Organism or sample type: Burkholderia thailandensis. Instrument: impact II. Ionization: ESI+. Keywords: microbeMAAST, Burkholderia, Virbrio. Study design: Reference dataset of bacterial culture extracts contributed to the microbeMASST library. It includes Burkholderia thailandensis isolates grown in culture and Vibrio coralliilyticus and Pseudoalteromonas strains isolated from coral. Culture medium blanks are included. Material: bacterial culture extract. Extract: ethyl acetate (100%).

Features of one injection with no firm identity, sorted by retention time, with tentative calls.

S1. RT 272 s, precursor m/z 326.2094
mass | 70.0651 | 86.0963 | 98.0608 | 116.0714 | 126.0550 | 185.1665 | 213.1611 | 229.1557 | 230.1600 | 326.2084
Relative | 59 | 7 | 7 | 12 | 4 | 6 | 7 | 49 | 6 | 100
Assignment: [M+H]+ of C16H27N3O4; a weak lead is Pro-Pro-Ile, CCC(C)C(NC(=O)C1CCCN1C(=O)C1CCCN1)C(=O)O or something close to it.
Possible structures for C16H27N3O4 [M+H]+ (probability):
- Pro-Pro-Ile, CCC(C)C(NC(=O)C1CCCN1C(=O)C1CCCN1)C(=O)O, p=0.10
- Pro-Pro-Leu, CC(C)CC(NC(=O)C1CCCN1C(=O)C1CCCN1)C(=O)O, p=0.08
- not listed, p=0.82
Peak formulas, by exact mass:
- m/z 70.0651 C4H8N+
- m/z 86.0963 C5H12N+
- m/z 98.0608 C5H8NO+
- m/z 116.0714 C5H10NO2+
- m/z 126.0550 C6H8NO2+
- m/z 185.1665 C10H21N2O+
- m/z 213.1611 C11H21N2O2+
- m/z 229.1557 C11H21N2O3+
- m/z 326.2084 C16H28N3O4+ precursor

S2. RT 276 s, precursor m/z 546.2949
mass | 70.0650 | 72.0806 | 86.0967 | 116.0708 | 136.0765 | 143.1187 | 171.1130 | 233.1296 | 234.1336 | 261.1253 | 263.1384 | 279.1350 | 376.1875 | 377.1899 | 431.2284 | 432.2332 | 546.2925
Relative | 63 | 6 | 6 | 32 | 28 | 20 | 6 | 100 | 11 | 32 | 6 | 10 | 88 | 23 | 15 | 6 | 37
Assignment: [M+H]+ of C27H39N5O7; a weak lead is CC(N)C(=O)NC(C(=O)N1CCCC1C(=O)NC(Cc1ccc(O)cc1)C(=O)N1CCCC1C(=O)O)C(C)C or something close to it. Class: Polypeptides.
Possible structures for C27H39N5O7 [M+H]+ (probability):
- CC(N)C(=O)NC(C(=O)N1CCCC1C(=O)NC(Cc1ccc(O)cc1)C(=O)N1CCCC1C(=O)O)C(C)C, p=0.55
- not listed, p=0.45
Peak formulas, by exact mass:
- m/z 70.0650 C4H8N+
- m/z 72.0806 C4H10N+
- m/z 86.0967 C5H12N+
- m/z 116.0708 C5H10NO2+
- m/z 136.0765 C8H10NO+
- m/z 143.1187 C7H15N2O+
- m/z 171.1130 C8H15N2O2+
- m/z 233.1296 C13H17N2O2+
- m/z 261.1253 C14H17N2O3+
- m/z 263.1384 C14H19N2O3+
- m/z 279.1350 C14H19N2O4+
- m/z 376.1875 C19H26N3O5+
- m/z 431.2284 C22H31N4O5+
- m/z 546.2925 C27H40N5O7+ precursor

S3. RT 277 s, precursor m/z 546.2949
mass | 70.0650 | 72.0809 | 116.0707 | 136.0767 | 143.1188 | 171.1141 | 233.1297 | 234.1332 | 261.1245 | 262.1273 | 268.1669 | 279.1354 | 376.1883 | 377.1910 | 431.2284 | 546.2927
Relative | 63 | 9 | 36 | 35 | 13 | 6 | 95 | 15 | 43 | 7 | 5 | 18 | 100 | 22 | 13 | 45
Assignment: [M+H]+ of C27H39N5O7; a weak lead is CC(N)C(=O)NC(C(=O)N1CCCC1C(=O)NC(Cc1ccc(O)cc1)C(=O)N1CCCC1C(=O)O)C(C)C or something close to it.
Possible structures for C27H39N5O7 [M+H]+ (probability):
- CC(N)C(=O)NC(C(=O)N1CCCC1C(=O)NC(Cc1ccc(O)cc1)C(=O)N1CCCC1C(=O)O)C(C)C, p=0.55
- not listed, p=0.45
Peak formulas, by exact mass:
- m/z 70.0650 C4H8N+
- m/z 72.0809 C4H10N+
- m/z 116.0707 C5H10NO2+
- m/z 136.0767 C8H10NO+
- m/z 143.1188 C7H15N2O+
- m/z 171.1141 C8H15N2O2+
- m/z 233.1297 C13H17N2O2+
- m/z 261.1245 C14H17N2O3+
- m/z 268.1669 C13H22N3O3+
- m/z 279.1354 C14H19N2O4+
- m/z 431.2284 C22H31N4O5+
- m/z 546.2927 C27H40N5O7+ precursor

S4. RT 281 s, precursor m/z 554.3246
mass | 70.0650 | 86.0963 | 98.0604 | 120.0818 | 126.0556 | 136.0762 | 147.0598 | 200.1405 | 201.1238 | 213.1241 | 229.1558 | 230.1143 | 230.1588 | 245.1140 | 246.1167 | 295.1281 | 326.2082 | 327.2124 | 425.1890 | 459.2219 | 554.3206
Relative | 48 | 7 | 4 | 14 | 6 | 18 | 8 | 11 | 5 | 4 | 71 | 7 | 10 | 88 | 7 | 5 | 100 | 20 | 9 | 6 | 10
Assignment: Ion C26H44N5O8+, likely [M+H]+ of C26H43N5O8; structure open. This scan alone may not settle the call.
Peak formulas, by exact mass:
- m/z 70.0650 C4H8N+
- m/z 86.0963 C5H12N+
- m/z 98.0604 C5H8NO+
- m/z 120.0818 C8H10N+
- m/z 126.0556 C6H8NO2+
- m/z 136.0762 C8H10NO+
- m/z 200.1405 C9H18N3O2+
- m/z 201.1238 C9H17N2O3+
- m/z 213.1241 C10H17N2O3+
- m/z 229.1558 C11H21N2O3+
- m/z 230.1143 C9H16N3O4+
- m/z 245.1140 C10H17N2O5+
- m/z 295.1281 C14H19N2O5+
- m/z 326.2082 C16H28N3O4+
- m/z 425.1890 C20H29N2O8+
- m/z 459.2219 C23H31N4O6+
- m/z 554.3206 C26H44N5O8+ precursor

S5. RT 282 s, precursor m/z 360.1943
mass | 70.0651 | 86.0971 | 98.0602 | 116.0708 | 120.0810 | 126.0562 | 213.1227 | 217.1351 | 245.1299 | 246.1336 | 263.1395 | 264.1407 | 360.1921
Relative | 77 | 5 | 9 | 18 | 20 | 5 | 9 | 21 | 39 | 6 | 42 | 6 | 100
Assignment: [M+H]+ of C19H25N3O4; probably Phe-Pro-Pro, NC(Cc1ccccc1)C(=O)N1CCCC1C(=O)N1CCCC1C(=O)O or a near isomer.
Possible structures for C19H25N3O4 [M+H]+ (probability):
- Phe-Pro-Pro, NC(Cc1ccccc1)C(=O)N1CCCC1C(=O)N1CCCC1C(=O)O, p=0.73
- not listed, p=0.27
Peak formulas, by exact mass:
- m/z 70.0651 C4H8N+
- m/z 86.0971 C5H12N+
- m/z 98.0602 C5H8NO+
- m/z 116.0708 C5H10NO2+
- m/z 120.0810 C8H10N+
- m/z 126.0562 C6H8NO2+
- m/z 213.1227 C10H17N2O3+
- m/z 217.1351 C13H17N2O+
- m/z 245.1299 C14H17N2O2+
- m/z 263.1395 C14H19N2O3+
- m/z 360.1921 C19H26N3O4+ precursor

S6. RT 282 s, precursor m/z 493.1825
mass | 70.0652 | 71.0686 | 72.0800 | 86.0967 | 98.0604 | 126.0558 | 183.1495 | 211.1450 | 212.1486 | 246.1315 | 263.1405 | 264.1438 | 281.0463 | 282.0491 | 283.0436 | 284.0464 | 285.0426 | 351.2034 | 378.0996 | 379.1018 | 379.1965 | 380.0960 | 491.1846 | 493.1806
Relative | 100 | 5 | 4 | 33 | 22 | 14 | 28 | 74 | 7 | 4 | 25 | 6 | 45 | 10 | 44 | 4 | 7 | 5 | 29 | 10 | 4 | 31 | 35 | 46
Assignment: Fragments with one fitting formula: 126.0558 C6H8NO2+, 86.0967 C5H12N+, 70.0652 C4H8N+.

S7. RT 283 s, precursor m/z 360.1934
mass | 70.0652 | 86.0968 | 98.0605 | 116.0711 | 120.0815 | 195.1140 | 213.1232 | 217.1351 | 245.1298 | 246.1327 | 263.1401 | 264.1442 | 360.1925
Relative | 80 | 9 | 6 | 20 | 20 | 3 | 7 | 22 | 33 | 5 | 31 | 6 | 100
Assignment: [M+H]+ of C19H25N3O4; probably Phe-Pro-Pro, NC(Cc1ccccc1)C(=O)N1CCCC1C(=O)N1CCCC1C(=O)O or a near isomer. Class: Polypeptides.
Possible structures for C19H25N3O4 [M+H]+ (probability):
- Phe-Pro-Pro, NC(Cc1ccccc1)C(=O)N1CCCC1C(=O)N1CCCC1C(=O)O, p=0.73
- not listed, p=0.27
Peak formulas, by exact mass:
- m/z 70.0652 C4H8N+
- m/z 86.0968 C5H12N+
- m/z 98.0605 C5H8NO+
- m/z 116.0711 C5H10NO2+
- m/z 120.0815 C8H10N+
- m/z 195.1140 C10H15N2O2+
- m/z 213.1232 C10H17N2O3+
- m/z 217.1351 C13H17N2O+
- m/z 245.1298 C14H17N2O2+
- m/z 263.1401 C14H19N2O3+
- m/z 360.1925 C19H26N3O4+ precursor

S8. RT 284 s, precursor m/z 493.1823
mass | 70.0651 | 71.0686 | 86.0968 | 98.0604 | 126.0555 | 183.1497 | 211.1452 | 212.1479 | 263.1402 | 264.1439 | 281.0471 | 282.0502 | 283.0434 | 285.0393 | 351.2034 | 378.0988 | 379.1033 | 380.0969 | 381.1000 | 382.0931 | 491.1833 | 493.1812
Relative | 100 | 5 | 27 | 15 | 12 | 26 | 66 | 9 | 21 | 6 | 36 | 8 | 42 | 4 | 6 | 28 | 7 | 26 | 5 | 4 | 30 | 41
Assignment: Fragments with one fitting formula: 86.0968 C5H12N+, 70.0651 C4H8N+.

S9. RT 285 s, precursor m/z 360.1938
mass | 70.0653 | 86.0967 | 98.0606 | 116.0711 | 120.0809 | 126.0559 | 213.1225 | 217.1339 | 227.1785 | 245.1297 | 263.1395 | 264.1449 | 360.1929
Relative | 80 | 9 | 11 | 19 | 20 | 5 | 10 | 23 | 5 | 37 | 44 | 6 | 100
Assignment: [M+H]+ of C19H25N3O4; probably Phe-Pro-Pro, NC(Cc1ccccc1)C(=O)N1CCCC1C(=O)N1CCCC1C(=O)O or a near isomer. Class: Polypeptides.
Possible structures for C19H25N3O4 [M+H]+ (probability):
- Phe-Pro-Pro, NC(Cc1ccccc1)C(=O)N1CCCC1C(=O)N1CCCC1C(=O)O, p=0.73
- not listed, p=0.27
Peak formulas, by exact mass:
- m/z 70.0653 C4H8N+
- m/z 86.0967 C5H12N+
- m/z 98.0606 C5H8NO+
- m/z 116.0711 C5H10NO2+
- m/z 120.0809 C8H10N+
- m/z 126.0559 C6H8NO2+
- m/z 213.1225 C10H17N2O3+
- m/z 217.1339 C13H17N2O+
- m/z 227.1785 C17H23+
- m/z 245.1297 C14H17N2O2+
- m/z 263.1395 C14H19N2O3+
- m/z 360.1929 C19H26N3O4+ precursor

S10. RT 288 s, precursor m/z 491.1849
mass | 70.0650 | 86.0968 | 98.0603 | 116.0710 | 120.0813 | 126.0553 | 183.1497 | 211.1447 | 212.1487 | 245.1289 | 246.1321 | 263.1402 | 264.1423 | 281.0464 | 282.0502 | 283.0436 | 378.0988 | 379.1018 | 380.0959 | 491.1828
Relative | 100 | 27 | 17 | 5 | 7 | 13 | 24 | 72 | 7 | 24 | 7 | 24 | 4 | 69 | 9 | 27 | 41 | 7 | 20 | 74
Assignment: Fragments with one fitting formula: 120.0813 C8H10N+, 86.0968 C5H12N+, 70.0650 C4H8N+.

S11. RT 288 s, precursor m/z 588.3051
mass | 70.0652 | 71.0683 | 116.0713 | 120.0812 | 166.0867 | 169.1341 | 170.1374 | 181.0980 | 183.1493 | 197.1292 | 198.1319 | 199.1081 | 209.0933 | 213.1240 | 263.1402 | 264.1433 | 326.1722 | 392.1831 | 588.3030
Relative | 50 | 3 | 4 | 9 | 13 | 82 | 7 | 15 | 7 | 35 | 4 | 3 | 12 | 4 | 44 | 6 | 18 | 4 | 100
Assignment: [M+H]+ of C29H41N5O8; a weak lead is CC(C)C(NC(=O)C1CCCN1)C(=O)NC(CCC(=O)O)C(=O)N1CCCC1C(=O)NC(Cc1ccccc1)C(=O)O or something close to it.
Possible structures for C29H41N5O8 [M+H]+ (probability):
- CC(C)C(NC(=O)C1CCCN1)C(=O)NC(CCC(=O)O)C(=O)N1CCCC1C(=O)NC(Cc1ccccc1)C(=O)O, p=0.51
- not listed, p=0.49
Peak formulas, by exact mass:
- m/z 70.0652 C4H8N+
- m/z 116.0713 C5H10NO2+
- m/z 120.0812 C8H10N+
- m/z 166.0867 C9H12NO2+
- m/z 169.1341 C9H17N2O+
- m/z 181.0980 C9H13N2O2+
- m/z 183.1493 C10H19N2O+
- m/z 197.1292 C10H17N2O2+
- m/z 199.1081 C9H15N2O3+
- m/z 209.0933 C10H13N2O3+
- m/z 213.1240 C10H17N2O3+
- m/z 263.1402 C14H19N2O3+
- m/z 326.1722 C15H24N3O5+
- m/z 588.3030 C29H42N5O8+ precursor

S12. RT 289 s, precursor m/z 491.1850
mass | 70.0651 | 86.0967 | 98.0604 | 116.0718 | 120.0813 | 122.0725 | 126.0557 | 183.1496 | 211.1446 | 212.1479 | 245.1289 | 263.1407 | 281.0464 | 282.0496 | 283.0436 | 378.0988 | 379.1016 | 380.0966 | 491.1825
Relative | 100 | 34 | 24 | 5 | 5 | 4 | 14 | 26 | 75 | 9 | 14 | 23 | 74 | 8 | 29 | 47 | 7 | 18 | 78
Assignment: Fragments with one fitting formula: 120.0813 C8H10N+, 86.0967 C5H12N+, 70.0651 C4H8N+. Candidate ion formulas, none certain: C18H32N2NaO12+ (92% of fragment height).

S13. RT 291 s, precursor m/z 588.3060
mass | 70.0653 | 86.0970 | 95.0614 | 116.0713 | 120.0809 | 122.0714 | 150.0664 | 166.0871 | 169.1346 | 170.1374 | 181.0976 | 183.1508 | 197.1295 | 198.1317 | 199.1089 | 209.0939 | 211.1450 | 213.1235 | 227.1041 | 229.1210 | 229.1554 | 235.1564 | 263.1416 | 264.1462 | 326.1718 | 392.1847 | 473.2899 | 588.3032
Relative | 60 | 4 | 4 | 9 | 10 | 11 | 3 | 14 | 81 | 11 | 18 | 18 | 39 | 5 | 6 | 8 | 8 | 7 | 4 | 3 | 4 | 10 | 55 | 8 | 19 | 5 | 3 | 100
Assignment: [M+H]+ of C29H41N5O8; a weak lead is CC(C)C(NC(=O)C1CCCN1)C(=O)NC(CCC(=O)O)C(=O)N1CCCC1C(=O)NC(Cc1ccccc1)C(=O)O or something close to it.
Possible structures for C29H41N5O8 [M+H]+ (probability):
- CC(C)C(NC(=O)C1CCCN1)C(=O)NC(CCC(=O)O)C(=O)N1CCCC1C(=O)NC(Cc1ccccc1)C(=O)O, p=0.51
- not listed, p=0.49
Peak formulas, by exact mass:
- m/z 70.0653 C4H8N+
- m/z 86.0970 C5H12N+
- m/z 95.0614 C5H7N2+
- m/z 116.0713 C5H10NO2+
- m/z 120.0809 C8H10N+
- m/z 122.0714 C6H8N3+
- m/z 150.0664 C7H8N3O+
- m/z 166.0871 C9H12NO2+
- m/z 169.1346 C9H17N2O+
- m/z 181.0976 C9H13N2O2+
- m/z 183.1508 C10H19N2O+
- m/z 197.1295 C10H17N2O2+
- m/z 199.1089 C9H15N2O3+
- m/z 209.0939 C10H13N2O3+
- m/z 211.1450 C11H19N2O2+
- m/z 213.1235 C10H17N2O3+
- m/z 227.1041 C10H15N2O4+
- m/z 229.1554 C11H21N2O3+
- m/z 235.1564 C12H19N4O+
- m/z 326.1718 C15H24N3O5+
- m/z 588.3032 C29H42N5O8+ precursor

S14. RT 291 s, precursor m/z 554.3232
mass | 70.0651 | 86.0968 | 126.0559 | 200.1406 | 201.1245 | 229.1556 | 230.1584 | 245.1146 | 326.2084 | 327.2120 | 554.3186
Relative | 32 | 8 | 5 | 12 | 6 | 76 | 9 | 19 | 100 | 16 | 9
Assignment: Ion C26H44N5O8+, likely [M+H]+ of C26H43N5O8; structure open. Class: Polypeptides.
Possible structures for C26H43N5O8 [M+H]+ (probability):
- CCC(C)C(NC(=O)C1CCCN1C(=O)C1CCCN1C(=O)C(NC(=O)C(N)CC(=O)O)C(C)CC)C(=O)O (in silico), p=0.08
- CCC(C)C(NC(=O)C(N)CC(=O)O)C(=O)N1CCCC1C(=O)N1CCCC1C(=O)NC(CC(C)C)C(=O)O (in silico), p=0.03
- not listed, p=0.89
Peak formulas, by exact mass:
- m/z 70.0651 C4H8N+
- m/z 86.0968 C5H12N+
- m/z 126.0559 C6H8NO2+
- m/z 200.1406 C9H18N3O2+
- m/z 201.1245 C9H17N2O3+
- m/z 229.1556 C11H21N2O3+
- m/z 245.1146 C10H17N2O5+
- m/z 326.2084 C16H28N3O4+
- m/z 554.3186 C26H44N5O8+ precursor

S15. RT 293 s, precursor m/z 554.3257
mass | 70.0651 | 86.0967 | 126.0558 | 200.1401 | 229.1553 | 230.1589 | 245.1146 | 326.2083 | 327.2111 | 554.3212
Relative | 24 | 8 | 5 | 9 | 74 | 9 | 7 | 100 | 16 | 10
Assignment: Ion C26H44N5O8+, likely [M+H]+ of C26H43N5O8; structure open. This scan alone may not settle the call.
Possible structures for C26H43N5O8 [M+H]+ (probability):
- CCC(C)C(NC(=O)C1CCCN1C(=O)C1CCCN1C(=O)C(NC(=O)C(N)CC(=O)O)C(C)CC)C(=O)O (in silico), p=0.07
- CCC(C)C(NC(=O)C(N)CC(=O)O)C(=O)N1CCCC1C(=O)N1CCCC1C(=O)NC(CC(C)C)C(=O)O (in silico), p=0.03
- not listed, p=0.90
Peak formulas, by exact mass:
- m/z 70.0651 C4H8N+
- m/z 86.0967 C5H12N+
- m/z 126.0558 C6H8NO2+
- m/z 200.1401 C9H18N3O2+
- m/z 229.1553 C11H21N2O3+
- m/z 245.1146 C10H17N2O5+
- m/z 326.2083 C16H28N3O4+
- m/z 554.3212 C26H44N5O8+ precursor

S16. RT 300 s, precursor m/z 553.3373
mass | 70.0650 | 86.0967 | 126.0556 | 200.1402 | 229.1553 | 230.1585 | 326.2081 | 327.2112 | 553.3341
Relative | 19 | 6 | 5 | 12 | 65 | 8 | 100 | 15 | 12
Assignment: [M+H]+ of C26H44N6O7; a weak lead is CCC(C)C(NC(=O)C(N)CC(N)=O)C(=O)N1CCCC1C(=O)N1CCCC1C(=O)NC(CC(C)C)C(=O)O or something close to it. Class: Polypeptides.
Possible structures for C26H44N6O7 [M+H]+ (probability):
- CCC(C)C(NC(=O)C(N)CC(N)=O)C(=O)N1CCCC1C(=O)N1CCCC1C(=O)NC(CC(C)C)C(=O)O, p=0.30
- CCC(C)C(NC(=O)C1CCCN1C(=O)C1CCCN1C(=O)C(NC(=O)C(N)CC(N)=O)C(C)CC)C(=O)O (in silico), p=0.10
- not listed, p=0.60
Peak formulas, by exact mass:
- m/z 70.0650 C4H8N+
- m/z 86.0967 C5H12N+
- m/z 126.0556 C6H8NO2+
- m/z 200.1402 C9H18N3O2+
- m/z 229.1553 C11H21N2O3+
- m/z 326.2081 C16H28N3O4+
- m/z 553.3341 C26H45N6O7+ precursor

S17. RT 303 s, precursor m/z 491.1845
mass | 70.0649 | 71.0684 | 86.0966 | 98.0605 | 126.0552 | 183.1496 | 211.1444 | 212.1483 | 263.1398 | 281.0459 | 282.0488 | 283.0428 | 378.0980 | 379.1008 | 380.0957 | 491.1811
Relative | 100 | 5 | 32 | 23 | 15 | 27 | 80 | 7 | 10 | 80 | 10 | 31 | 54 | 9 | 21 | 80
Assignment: Fragments with one fitting formula: 86.0966 C5H12N+, 70.0649 C4H8N+.

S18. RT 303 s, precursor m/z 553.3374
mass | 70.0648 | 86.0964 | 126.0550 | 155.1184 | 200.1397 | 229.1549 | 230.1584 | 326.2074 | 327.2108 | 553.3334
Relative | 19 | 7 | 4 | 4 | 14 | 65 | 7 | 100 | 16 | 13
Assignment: [M+H]+ of C26H44N6O7; a weak lead is CCC(C)C(NC(=O)C(N)CC(N)=O)C(=O)N1CCCC1C(=O)N1CCCC1C(=O)NC(CC(C)C)C(=O)O or something close to it. Class: Polypeptides.
Possible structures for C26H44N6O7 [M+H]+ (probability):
- CCC(C)C(NC(=O)C(N)CC(N)=O)C(=O)N1CCCC1C(=O)N1CCCC1C(=O)NC(CC(C)C)C(=O)O, p=0.30
- CCC(C)C(NC(=O)C1CCCN1C(=O)C1CCCN1C(=O)C(NC(=O)C(N)CC(N)=O)C(C)CC)C(=O)O (in silico), p=0.10
- not listed, p=0.60
Peak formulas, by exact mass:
- m/z 70.0648 C4H8N+
- m/z 86.0964 C5H12N+
- m/z 126.0550 C6H8NO2+
- m/z 155.1184 C8H15N2O+
- m/z 200.1397 C9H18N3O2+
- m/z 229.1549 C11H21N2O3+
- m/z 326.2074 C16H28N3O4+
- m/z 553.3334 C26H45N6O7+ precursor

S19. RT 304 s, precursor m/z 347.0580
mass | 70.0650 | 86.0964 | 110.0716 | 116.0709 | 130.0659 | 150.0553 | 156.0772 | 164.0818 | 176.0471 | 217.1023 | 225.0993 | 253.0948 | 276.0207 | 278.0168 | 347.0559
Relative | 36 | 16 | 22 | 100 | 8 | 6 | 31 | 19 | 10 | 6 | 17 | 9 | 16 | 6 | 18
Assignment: Fragments with one fitting formula: 130.0659 C9H8N+, 116.0709 C5H10NO2+, 86.0964 C5H12N+, 70.0650 C4H8N+.
